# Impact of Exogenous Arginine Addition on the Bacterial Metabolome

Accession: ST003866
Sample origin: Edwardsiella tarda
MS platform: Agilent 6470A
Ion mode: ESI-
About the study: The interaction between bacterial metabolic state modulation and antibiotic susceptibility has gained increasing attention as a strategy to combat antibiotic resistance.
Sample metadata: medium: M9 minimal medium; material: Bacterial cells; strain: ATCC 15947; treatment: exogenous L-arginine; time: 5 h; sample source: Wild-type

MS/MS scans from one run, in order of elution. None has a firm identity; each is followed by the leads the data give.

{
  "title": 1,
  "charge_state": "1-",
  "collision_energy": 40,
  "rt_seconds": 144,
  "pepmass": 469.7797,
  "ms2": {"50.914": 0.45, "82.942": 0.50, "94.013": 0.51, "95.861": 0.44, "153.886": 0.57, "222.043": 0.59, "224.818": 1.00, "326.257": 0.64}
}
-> Likely inorganic or metal-containing ion. (p = 0.65)

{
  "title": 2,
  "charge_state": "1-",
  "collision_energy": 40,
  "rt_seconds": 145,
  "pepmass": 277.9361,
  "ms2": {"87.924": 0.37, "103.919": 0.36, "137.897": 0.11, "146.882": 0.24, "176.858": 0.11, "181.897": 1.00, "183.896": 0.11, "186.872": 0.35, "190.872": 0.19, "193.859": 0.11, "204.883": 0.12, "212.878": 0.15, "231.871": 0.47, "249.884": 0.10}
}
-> Likely inorganic or metal-containing ion. (p = 0.80) The spectrum may be mixed.

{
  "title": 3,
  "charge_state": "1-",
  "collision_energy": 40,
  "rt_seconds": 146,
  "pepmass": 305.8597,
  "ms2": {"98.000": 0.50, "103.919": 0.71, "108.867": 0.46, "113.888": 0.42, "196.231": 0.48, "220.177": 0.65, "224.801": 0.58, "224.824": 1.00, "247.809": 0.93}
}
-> Likely inorganic or metal-containing ion. (p = 0.65) The spectrum may be mixed.

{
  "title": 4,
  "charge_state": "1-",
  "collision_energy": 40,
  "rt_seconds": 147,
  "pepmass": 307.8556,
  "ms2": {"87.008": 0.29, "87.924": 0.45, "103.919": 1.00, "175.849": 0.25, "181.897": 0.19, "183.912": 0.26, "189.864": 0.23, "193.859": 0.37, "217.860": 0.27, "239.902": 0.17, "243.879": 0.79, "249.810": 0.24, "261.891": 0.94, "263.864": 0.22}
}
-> Likely inorganic or metal-containing ion. (p = 0.80)

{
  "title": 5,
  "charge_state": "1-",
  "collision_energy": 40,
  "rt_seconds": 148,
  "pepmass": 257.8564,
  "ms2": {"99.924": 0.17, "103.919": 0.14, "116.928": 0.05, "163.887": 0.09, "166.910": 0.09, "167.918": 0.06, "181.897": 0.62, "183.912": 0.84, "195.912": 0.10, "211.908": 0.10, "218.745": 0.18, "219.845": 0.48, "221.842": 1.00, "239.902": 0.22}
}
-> Likely inorganic or metal-containing ion. (p = 0.80) The spectrum may be mixed.

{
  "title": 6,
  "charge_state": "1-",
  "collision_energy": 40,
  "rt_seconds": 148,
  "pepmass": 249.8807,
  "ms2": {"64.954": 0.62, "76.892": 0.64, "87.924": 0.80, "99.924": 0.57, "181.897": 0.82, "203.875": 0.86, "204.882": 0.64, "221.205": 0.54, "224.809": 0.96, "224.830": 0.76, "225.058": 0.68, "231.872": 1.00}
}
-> Likely inorganic or metal-containing ion. (p = 0.65) The spectrum may be mixed.

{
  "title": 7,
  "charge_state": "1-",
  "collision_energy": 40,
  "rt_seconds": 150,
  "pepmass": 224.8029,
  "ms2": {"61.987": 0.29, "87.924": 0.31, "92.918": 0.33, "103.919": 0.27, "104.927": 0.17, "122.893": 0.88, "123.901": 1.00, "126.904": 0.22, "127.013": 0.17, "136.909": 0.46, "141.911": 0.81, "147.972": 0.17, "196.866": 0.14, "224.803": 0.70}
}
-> Likely inorganic or metal-containing ion. (p = 0.80) The spectrum may be mixed.

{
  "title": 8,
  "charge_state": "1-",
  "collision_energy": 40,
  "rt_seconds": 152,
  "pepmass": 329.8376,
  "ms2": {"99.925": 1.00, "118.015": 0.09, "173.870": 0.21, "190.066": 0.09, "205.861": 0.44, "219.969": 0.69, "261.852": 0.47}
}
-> Likely inorganic or metal-containing ion. (p = 0.80)

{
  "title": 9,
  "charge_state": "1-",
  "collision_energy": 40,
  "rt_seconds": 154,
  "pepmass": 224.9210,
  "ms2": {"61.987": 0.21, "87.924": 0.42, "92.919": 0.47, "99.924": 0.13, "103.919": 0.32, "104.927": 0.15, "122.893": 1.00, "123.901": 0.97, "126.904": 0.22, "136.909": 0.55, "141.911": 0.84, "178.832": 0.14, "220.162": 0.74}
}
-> Likely inorganic or metal-containing ion. (p = 0.80) The spectrum may be mixed.

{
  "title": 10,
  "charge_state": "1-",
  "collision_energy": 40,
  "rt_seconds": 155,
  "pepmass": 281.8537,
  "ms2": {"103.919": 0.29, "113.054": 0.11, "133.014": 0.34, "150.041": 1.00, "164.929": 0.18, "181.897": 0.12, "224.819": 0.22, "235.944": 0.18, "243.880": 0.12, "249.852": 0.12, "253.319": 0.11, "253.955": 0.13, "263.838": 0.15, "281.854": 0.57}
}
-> Likely inorganic or metal-containing ion. (p = 0.65) The spectrum may be mixed.

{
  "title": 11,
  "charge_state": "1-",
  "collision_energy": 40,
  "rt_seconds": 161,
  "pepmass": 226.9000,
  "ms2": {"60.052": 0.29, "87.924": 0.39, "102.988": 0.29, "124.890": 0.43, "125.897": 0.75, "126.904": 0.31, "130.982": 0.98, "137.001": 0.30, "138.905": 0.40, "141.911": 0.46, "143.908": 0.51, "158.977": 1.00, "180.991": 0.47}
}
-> Likely inorganic or metal-containing ion. (p = 0.80) The spectrum may be mixed.

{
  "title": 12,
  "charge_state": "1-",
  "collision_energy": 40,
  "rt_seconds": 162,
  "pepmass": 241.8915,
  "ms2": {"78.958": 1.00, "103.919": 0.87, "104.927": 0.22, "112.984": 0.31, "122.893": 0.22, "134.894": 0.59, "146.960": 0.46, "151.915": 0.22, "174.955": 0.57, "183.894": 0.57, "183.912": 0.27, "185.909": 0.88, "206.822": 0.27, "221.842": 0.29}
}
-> Likely inorganic or metal-containing ion. (p = 0.80) The spectrum may be mixed.

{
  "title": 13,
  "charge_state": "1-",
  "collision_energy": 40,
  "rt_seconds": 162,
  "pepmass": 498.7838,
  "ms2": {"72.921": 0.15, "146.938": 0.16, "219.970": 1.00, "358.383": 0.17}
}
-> Likely inorganic or metal-containing ion. (p = 0.65)

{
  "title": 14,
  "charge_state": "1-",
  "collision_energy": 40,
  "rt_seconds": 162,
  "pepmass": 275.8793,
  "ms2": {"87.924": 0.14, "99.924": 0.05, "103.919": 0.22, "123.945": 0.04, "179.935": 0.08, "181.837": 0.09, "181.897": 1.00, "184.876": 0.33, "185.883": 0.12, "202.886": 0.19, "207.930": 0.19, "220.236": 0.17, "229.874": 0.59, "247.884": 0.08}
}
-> Likely inorganic or metal-containing ion. (p = 0.80)

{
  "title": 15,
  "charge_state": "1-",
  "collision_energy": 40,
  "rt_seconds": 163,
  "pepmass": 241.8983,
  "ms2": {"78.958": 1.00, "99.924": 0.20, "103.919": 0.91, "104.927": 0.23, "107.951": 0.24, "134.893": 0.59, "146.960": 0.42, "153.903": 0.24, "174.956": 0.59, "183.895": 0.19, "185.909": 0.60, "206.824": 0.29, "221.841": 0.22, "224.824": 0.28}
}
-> Likely inorganic or metal-containing ion. (p = 0.80) The spectrum may be mixed.

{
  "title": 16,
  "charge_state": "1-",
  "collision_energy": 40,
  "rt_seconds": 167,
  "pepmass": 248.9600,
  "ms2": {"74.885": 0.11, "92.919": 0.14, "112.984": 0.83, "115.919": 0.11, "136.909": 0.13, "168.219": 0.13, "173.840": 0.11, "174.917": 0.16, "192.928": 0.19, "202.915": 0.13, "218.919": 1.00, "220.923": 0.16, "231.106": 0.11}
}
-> Likely inorganic or metal-containing ion. (p = 0.65)

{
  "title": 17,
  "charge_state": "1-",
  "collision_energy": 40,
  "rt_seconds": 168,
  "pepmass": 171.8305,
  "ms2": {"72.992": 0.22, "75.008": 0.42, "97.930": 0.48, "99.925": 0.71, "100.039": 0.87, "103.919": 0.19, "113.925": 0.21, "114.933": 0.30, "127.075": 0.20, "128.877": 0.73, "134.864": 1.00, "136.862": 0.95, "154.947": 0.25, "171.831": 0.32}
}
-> Likely inorganic or metal-containing ion. (p = 0.80) The spectrum may be mixed.

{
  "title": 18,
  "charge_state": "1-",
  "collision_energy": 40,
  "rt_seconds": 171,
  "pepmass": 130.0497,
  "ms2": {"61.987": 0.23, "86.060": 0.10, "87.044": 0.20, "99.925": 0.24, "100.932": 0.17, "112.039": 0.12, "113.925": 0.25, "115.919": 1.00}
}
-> Unassigned. The spectrum may be mixed.

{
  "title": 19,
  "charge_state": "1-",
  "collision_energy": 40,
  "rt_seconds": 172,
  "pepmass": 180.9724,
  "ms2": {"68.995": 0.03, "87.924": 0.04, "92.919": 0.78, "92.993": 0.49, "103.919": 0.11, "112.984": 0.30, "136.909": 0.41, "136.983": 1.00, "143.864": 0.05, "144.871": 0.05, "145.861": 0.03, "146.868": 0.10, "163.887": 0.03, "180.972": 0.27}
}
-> Likely inorganic or metal-containing ion. (p = 0.80)

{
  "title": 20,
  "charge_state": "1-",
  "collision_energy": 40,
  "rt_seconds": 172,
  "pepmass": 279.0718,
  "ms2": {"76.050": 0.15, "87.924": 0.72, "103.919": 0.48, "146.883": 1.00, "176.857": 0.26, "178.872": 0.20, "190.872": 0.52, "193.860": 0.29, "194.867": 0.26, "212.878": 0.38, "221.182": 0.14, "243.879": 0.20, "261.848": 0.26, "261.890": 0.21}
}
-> Likely inorganic or metal-containing ion. (p = 0.80) The spectrum may be mixed.

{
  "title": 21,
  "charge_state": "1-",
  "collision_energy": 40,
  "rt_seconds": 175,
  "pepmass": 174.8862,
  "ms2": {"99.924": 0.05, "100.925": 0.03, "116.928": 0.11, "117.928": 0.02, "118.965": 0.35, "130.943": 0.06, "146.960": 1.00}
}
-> Likely inorganic or metal-containing ion. (p = 0.80) The spectrum may be mixed.

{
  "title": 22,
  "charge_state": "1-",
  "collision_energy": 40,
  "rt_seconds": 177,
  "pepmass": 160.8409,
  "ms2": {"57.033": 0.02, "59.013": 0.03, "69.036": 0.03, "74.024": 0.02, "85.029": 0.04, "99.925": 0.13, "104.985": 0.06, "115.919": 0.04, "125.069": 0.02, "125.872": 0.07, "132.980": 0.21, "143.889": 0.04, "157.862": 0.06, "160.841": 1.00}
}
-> Likely inorganic or metal-containing ion. (p = 0.80) The spectrum may be mixed.

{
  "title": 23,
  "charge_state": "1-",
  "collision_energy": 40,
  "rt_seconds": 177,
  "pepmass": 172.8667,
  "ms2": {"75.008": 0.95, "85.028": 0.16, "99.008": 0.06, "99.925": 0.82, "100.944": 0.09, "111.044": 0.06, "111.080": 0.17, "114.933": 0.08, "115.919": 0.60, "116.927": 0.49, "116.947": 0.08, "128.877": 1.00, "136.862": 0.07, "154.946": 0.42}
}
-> Likely inorganic or metal-containing ion. (p = 0.80) The spectrum may be mixed.

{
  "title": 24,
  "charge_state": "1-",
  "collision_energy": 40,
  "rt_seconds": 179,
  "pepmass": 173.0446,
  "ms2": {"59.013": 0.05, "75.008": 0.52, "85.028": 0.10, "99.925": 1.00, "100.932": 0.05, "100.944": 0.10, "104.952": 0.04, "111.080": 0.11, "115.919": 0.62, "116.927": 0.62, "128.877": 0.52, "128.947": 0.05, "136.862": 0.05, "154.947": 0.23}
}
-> Unknown. The spectrum may be mixed.

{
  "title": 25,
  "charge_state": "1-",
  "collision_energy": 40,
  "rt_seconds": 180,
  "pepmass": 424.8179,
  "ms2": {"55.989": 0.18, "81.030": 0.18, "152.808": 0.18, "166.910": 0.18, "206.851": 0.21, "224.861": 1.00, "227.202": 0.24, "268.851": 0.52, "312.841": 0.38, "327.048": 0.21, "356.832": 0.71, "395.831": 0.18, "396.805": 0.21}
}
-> Likely inorganic or metal-containing ion. (p = 0.80)

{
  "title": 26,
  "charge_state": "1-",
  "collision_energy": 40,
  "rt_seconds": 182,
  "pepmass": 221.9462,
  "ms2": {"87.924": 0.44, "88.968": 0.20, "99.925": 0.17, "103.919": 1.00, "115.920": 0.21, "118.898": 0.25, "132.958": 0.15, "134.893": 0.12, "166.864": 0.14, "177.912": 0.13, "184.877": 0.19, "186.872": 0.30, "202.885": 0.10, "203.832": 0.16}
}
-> Likely inorganic or metal-containing ion. (p = 0.80)

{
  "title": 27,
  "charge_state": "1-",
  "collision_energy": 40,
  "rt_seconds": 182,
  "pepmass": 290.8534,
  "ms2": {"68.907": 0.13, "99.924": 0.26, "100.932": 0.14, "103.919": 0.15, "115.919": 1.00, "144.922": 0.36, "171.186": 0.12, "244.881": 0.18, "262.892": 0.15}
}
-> Likely inorganic or metal-containing ion. (p = 0.80)

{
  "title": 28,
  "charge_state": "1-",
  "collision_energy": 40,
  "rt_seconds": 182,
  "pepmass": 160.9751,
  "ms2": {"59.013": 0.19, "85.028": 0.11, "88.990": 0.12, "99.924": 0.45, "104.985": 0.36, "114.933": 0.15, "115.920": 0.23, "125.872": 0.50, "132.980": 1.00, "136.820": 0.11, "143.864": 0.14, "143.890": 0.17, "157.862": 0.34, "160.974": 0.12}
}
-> Likely inorganic or metal-containing ion. (p = 0.80) The spectrum may be mixed.

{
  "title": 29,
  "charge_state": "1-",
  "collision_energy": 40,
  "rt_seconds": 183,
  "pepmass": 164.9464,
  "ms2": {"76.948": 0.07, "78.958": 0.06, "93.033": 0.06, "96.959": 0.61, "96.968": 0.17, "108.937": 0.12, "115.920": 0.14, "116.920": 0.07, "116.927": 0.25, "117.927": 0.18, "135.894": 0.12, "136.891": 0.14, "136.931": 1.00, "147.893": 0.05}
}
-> Likely inorganic or metal-containing ion. (p = 0.80) The spectrum may be mixed.
